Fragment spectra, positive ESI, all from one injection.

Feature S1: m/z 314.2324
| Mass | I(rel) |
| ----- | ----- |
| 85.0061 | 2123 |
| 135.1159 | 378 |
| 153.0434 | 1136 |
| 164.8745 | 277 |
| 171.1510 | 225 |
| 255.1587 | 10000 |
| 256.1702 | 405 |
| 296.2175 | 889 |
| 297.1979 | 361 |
Neutral losses: C3H9N to 255.1587. Best ion formula, uncertain: C17H32NO4+. Estimated probability 0.79. tR 3.1 min.

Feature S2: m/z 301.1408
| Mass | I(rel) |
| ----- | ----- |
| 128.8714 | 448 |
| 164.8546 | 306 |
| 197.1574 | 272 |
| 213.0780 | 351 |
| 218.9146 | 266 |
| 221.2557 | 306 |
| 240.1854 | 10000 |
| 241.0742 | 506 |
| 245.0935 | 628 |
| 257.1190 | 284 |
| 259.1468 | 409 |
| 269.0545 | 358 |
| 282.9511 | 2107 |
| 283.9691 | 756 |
Composition C16H22NaO4+; not identified further. Another ion of the same compound would help confirm this. tR 3.0 min.

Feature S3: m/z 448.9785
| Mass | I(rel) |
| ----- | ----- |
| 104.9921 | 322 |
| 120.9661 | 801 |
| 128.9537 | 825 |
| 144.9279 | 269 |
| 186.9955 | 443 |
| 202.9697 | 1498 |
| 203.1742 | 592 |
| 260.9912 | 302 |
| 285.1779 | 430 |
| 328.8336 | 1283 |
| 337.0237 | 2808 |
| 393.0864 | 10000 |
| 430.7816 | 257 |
Likely inorganic or metal-containing ion. A better scan would help confirm this. Estimated probability 0.60. tR 2.9 min.

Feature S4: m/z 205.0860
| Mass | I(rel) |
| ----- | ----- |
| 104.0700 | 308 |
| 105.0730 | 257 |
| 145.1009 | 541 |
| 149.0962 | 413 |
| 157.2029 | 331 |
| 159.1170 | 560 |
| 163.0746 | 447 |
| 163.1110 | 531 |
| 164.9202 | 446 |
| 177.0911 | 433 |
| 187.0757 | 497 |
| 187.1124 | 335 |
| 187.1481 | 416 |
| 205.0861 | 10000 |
Neutral losses: H2O to 187.0757, CO to 177.0911, C2H2O to 163.0746. Best ion formula, uncertain: C12H13O3+. A better scan would help confirm this. tR 3.2 min.

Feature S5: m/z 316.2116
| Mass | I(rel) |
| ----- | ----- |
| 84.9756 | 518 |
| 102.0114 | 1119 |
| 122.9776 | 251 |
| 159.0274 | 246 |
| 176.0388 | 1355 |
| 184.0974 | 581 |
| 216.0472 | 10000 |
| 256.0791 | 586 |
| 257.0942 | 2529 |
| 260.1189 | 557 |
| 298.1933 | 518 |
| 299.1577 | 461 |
Best ion formula, uncertain: C16H30NO5+. A better scan would help confirm this. Much of the strong signal is not assigned to this ion. tR 3.1 min.

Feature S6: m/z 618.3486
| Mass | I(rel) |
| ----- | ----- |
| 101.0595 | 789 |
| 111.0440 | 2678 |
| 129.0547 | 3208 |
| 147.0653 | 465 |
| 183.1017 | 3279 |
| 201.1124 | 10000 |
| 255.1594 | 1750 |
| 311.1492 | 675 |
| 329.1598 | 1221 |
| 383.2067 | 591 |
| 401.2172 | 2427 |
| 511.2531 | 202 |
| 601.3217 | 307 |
Fragments: 201.1124 C10H17O4+, 183.1017 C10H15O3+. [M+NH4]+ of C30H48O12, probably (AA-BD)3 cyclic, O=C1CCCCC(=O)OCCCCOC(=O)CCCCC(=O)OCCCCOC(=O)CCCCC(=O)OCCCCO1. Estimated probability 0.82. tR 3.9 min.
Possible structures for C30H48O12 [M+NH4]+ (probability): (AA-BD)3 cyclic, O=C1CCCCC(=O)OCCCCOC(=O)CCCCC(=O)OCCCCOC(=O)CCCCC(=O)OCCCCO1 (82%) | not listed (18%)

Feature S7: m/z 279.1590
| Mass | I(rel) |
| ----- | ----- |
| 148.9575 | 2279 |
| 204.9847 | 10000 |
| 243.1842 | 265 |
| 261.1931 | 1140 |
Composition C16H23O4+; not identified further. A better scan would help confirm this. Much of the strong signal is not assigned to this ion. tR 3.3 min.

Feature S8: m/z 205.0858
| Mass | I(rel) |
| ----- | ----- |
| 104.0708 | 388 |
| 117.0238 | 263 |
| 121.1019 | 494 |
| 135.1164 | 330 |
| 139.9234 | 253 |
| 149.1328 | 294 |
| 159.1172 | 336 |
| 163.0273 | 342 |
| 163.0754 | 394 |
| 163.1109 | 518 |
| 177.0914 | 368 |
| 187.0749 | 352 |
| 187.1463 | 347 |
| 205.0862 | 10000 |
Neutral losses: H2O to 187.0749, CO to 177.0914, C2H2O to 163.0754. Best ion formula, uncertain: C12H13O3+. A better scan would help confirm this. tR 3.5 min.

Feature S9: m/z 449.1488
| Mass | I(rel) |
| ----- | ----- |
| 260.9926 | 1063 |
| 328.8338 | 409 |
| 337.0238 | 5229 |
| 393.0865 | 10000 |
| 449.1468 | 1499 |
Neutral losses: C4H8 to 393.0865. Tentative formulas, best first: C20H25N4O6S+ (92% of fragment height). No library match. tR 3.0 min.

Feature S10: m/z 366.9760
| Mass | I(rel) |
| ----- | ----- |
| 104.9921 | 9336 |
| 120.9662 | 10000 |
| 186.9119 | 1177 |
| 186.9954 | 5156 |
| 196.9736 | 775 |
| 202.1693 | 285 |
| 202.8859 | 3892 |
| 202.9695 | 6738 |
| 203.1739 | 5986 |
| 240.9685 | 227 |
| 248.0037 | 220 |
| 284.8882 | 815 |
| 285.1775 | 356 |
Reads as salt cluster ion (C8H12O8Na4K+). Estimated probability 0.72. tR 2.7 min.

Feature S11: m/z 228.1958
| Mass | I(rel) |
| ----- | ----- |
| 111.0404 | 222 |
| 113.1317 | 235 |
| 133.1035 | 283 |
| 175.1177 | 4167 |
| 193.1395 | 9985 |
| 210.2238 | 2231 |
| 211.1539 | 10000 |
Composition C13H26NO2+; not identified further. A better scan would help confirm this. Much of the strong signal is not assigned to this ion. tR 3.3 min.

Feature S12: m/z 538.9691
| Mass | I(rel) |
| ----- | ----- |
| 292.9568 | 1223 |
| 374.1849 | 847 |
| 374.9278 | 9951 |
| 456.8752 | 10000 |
Likely inorganic or metal-containing ion. Estimated probability 0.65. tR 2.8 min.

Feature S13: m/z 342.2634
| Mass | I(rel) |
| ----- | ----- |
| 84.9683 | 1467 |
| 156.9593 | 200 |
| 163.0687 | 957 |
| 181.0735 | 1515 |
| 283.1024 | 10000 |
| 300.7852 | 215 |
Best ion formula, uncertain: C19H36NO4+. A better scan would help confirm this. Much of the strong signal is not assigned to this ion. tR 3.8 min.

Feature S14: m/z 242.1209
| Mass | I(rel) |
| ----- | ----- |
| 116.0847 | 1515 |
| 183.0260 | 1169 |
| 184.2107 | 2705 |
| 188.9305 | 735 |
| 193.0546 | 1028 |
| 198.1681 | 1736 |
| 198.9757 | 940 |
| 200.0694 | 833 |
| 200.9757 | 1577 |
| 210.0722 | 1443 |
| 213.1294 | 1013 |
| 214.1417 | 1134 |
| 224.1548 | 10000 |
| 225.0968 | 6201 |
Best ion formula, uncertain: C12H20NO2S+. Much of the strong signal is not assigned to this ion. tR 3.2 min.

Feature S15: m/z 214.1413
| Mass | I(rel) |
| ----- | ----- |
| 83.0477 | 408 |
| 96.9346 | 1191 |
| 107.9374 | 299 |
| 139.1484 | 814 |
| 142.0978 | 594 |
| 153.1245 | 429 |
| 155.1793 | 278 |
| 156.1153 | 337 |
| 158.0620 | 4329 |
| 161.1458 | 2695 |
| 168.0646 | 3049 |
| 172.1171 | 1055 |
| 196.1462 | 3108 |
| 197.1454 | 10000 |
Small ions: 142.0978 C6H12N3O+. Formula: undetermined. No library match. tR 2.9 min.

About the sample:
Organism: Homo sapiens
Instrument: LTQ Velos ETD
Clinical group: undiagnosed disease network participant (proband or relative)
Method: LC-MS/MS lipidomics positive mode
Material: blood plasma
Study: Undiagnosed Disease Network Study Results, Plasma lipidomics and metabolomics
